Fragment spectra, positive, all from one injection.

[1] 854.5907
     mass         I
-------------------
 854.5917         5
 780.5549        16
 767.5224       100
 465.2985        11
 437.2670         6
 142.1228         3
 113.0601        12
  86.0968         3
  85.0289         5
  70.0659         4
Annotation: Composition C52H81NNaO7+; not identified further. Another ion of the same compound would help confirm this. It comes off at 734 s.

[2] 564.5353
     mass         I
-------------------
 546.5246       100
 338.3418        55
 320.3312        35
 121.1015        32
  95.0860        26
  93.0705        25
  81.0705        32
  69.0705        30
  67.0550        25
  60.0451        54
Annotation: Composition C36H70NO3+; not identified further. Class: Sphingolipids. (p = 1.00). It comes off at 735 s.
Peaks: 121.1015 C9H13+; 95.0860 C7H11+; 93.0705 C7H9+; 81.0705 C6H9+; 69.0705 C5H9+; 67.0550 C5H7+; 60.0451 C2H6NO+

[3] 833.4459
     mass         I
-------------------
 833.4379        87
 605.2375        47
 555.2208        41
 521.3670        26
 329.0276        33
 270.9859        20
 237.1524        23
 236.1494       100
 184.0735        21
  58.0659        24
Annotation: Not annotated. It comes off at 746 s.

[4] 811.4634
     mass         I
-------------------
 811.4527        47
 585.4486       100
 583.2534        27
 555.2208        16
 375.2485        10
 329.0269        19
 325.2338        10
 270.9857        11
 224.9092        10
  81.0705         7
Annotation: Small ions: 81.0705 C6H9+. It comes off at 755 s.

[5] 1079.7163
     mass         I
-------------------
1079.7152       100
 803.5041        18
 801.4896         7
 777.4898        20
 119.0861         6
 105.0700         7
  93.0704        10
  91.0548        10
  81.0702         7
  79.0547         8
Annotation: Small ions: 119.0861 C9H11+, 105.0700 C8H9+, 93.0704 C7H9+, 91.0548 C7H7+, 81.0702 C6H9+, 79.0547 C6H7+. It comes off at 757 s.

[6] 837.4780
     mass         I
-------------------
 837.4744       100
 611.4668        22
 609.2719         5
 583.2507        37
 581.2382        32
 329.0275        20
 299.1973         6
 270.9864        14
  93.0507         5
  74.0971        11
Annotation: Small ions: 74.0971 C4H12N+. It comes off at 762 s.

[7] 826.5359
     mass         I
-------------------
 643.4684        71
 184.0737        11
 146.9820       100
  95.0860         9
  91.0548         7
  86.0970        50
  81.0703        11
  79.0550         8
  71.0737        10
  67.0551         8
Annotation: Likely formula C46H78NO8P ([M+Na]+, ion C46H78NNaO8P+). Class: Glycerophospholipids. (p = 0.80). It comes off at 783 s.
Peaks: 643.4684 C34H69NaO7P+; 146.9820 C2H5NaO4P+; 95.0860 C7H11+; 91.0548 C7H7+; 86.0970 C5H12N+; 81.0703 C6H9+; 79.0550 C6H7+; 67.0551 C5H7+

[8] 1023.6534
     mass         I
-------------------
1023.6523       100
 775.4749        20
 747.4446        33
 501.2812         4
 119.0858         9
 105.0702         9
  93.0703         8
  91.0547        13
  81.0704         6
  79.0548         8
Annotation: Small ions: 119.0858 C9H11+, 105.0702 C8H9+, 93.0703 C7H9+, 91.0547 C7H7+, 81.0704 C6H9+, 79.0548 C6H7+. It comes off at 787 s.

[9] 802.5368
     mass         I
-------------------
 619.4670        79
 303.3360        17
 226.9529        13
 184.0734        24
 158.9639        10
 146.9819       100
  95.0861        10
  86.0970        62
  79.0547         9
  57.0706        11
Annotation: Likely formula C44H78NO8P ([M+Na]+, ion C44H78NNaO8P+). (p = 0.86). It comes off at 798 s.
Peaks: 146.9819 C2H5NaO4P+; 95.0861 C7H11+; 86.0970 C5H12N+; 79.0547 C6H7+; 57.0706 C4H9+

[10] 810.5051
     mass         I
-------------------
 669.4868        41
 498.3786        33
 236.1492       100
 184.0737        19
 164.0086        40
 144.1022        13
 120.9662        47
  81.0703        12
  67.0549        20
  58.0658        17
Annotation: Tentative composition C45H74NNaO8P+. Class: Glycerophospholipids. A better scan would help confirm this. (p = 0.81). It comes off at 808 s.
Peaks: 669.4868 C43H66NaO4+; 236.1492 C10H22NO5+; 164.0086 C2H8NNaO4P+; 144.1022 C7H14NO2+; 81.0703 C6H9+; 67.0549 C5H7+; 58.0658 C3H8N+

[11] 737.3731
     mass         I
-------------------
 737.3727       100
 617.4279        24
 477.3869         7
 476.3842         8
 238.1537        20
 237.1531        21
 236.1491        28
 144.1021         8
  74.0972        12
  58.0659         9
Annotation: Small ions: 144.1021 C7H14NO2+, 74.0972 C4H12N+. It comes off at 827 s.

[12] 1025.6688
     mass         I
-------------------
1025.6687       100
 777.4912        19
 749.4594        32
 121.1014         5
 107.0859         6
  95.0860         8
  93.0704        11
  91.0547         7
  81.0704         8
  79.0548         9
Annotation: Small ions: 121.1014 C9H13+, 107.0859 C8H11+, 95.0860 C7H11+, 93.0704 C7H9+, 91.0547 C7H7+, 81.0704 C6H9+, 79.0548 C6H7+. It comes off at 829 s.

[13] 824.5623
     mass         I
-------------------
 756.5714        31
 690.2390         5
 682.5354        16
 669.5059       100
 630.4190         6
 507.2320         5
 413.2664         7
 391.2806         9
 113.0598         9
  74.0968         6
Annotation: Small ions: 113.0598 C6H9O2+, 74.0968 C4H12N+. It comes off at 829 s.

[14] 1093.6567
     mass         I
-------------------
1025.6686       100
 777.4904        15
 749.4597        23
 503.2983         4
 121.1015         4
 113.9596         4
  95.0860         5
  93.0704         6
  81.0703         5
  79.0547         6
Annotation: Small ions: 95.0860 C7H11+, 93.0704 C7H9+, 79.0547 C6H7+. It comes off at 831 s.

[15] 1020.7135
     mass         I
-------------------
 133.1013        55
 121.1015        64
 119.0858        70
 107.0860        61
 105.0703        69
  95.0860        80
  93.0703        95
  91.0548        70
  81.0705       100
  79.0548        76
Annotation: Small ions: 133.1013 C10H13+, 121.1015 C9H13+, 119.0858 C9H11+, 107.0860 C8H11+, 105.0703 C8H9+, 95.0860 C7H11+, 93.0703 C7H9+, 91.0548 C7H7+, 81.0705 C6H9+, 79.0548 C6H7+. It comes off at 832 s.

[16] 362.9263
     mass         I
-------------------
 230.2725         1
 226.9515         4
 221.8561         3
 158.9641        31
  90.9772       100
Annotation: Reads as salt cluster ion (C5H5O10Na6+). (p = 0.94). It comes off at 834 s.

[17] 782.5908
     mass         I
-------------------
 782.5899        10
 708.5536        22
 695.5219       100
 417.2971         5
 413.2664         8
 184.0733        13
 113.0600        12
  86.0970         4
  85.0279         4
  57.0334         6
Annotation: Small ions: 113.0600 C6H9O2+, 57.0334 C3H5O+. It comes off at 835 s.

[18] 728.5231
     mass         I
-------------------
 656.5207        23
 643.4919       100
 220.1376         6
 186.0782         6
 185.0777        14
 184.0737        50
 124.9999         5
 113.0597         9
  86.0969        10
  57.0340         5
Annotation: Composition C40H75NO8P+; not identified further. A better scan would help confirm this. It comes off at 836 s.

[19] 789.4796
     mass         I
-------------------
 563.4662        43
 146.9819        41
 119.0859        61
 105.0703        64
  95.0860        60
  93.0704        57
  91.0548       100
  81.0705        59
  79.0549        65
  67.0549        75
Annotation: Small ions: 119.0859 C9H11+, 105.0703 C8H9+, 95.0860 C7H11+, 93.0704 C7H9+, 91.0548 C7H7+, 81.0705 C6H9+, 79.0549 C6H7+, 67.0549 C5H7+. It comes off at 837 s.

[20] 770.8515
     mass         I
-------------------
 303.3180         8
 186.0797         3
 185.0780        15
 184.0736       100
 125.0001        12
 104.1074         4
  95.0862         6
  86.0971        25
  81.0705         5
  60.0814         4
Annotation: Small ions: 95.0862 C7H11+, 86.0971 C5H12N+. It comes off at 838 s.

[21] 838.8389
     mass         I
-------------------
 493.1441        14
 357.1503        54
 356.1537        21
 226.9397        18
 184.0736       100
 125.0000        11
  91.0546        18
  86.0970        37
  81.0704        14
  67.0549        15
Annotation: Small ions: 91.0546 C7H7+, 86.0970 C5H12N+, 81.0704 C6H9+, 67.0549 C5H7+. It comes off at 838 s.

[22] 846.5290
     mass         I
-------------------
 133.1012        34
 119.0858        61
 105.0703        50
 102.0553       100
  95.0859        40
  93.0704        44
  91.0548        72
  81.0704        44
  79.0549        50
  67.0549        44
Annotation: Small ions: 133.1012 C10H13+, 119.0858 C9H11+, 105.0703 C8H9+, 102.0553 C4H8NO2+, 95.0859 C7H11+, 93.0704 C7H9+, 91.0548 C7H7+, 81.0704 C6H9+, 79.0549 C6H7+, 67.0549 C5H7+. It comes off at 840 s.

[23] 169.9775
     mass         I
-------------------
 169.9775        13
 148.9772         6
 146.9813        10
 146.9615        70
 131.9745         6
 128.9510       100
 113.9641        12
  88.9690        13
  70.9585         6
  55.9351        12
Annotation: Likely inorganic or metal-containing ion. (p = 0.80). It comes off at 840 s.

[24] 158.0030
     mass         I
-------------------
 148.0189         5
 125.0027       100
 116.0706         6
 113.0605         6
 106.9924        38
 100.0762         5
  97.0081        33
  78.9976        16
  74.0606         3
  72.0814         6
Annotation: Not annotated. It comes off at 870 s.

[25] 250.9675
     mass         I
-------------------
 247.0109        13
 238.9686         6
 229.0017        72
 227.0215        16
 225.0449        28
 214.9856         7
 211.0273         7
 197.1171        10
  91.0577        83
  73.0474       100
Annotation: Likely metal adduct ion. (p = 0.92). It comes off at 955 s.

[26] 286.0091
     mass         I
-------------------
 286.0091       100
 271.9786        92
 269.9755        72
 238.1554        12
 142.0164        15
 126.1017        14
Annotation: Likely inorganic or metal-containing ion. (p = 0.65). It comes off at 958 s.

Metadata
Organism: Ulva
Acquired on: Q Exactive HF
Preparation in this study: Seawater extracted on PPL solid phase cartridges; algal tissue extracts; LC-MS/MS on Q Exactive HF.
Setting: kelp forest site 2
Material: algal tissue extract
Study: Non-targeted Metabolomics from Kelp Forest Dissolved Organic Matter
